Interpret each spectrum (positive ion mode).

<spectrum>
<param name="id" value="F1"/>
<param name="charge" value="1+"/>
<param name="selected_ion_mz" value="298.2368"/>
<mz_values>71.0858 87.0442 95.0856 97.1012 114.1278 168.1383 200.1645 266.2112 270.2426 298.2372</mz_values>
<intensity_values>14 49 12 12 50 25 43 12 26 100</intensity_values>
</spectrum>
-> Ion formula probably C17H32NO3+. A better scan would help confirm this. Confidence 0.72. tR 4.5 min.
Fragment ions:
71.0858 C5H11+
87.0442 C4H7O2+
95.0856 C7H11+
97.1012 C7H13+
114.1278 C7H16N+
168.1383 C10H18NO+
200.1645 C11H22NO2+
266.2112 C16H28NO2+
270.2426 C16H32NO2+
298.2372 precursor

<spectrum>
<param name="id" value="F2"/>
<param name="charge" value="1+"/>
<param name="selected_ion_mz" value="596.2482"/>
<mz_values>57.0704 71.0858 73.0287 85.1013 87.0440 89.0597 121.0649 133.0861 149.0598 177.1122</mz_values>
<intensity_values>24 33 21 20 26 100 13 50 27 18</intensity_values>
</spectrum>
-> Ion formula probably C32H38NO10+. This spectrum alone may not be enough to confirm it. Confidence 0.51. tR 4.5 min.
Fragment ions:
57.0704 C4H9+
71.0858 C5H11+
73.0287 C3H5O2+
85.1013 C6H13+
87.0440 C4H7O2+
89.0597 C4H9O2+
121.0649 C8H9O+
133.0861 C6H13O3+
149.0598 C9H9O2+
177.1122 C8H17O4+

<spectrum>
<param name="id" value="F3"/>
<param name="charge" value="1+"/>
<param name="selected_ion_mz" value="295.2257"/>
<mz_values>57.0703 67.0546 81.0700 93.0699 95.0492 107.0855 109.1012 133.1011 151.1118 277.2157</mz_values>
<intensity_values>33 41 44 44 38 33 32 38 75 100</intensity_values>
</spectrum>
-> Tentatively the lipid FA 18:3;O (C18H30O3, [M+H]+). Confidence 0.56. tR 4.6 min.
Fragment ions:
57.0703 C4H9+
67.0546 C5H7+
81.0700 C6H9+
93.0699 C7H9+
95.0492 C6H7O+
107.0855 C8H11+
109.1012 C8H13+
133.1011 C10H13+
151.1118 C10H15O+
277.2157 C18H29O2+

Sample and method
Source given for the study: environmental samples
MS platform: Q Exactive
Preparation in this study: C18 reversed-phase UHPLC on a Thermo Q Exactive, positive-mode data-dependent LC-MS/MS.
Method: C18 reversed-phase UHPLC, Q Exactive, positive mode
Project: EMP 500 Metabolomics
Repository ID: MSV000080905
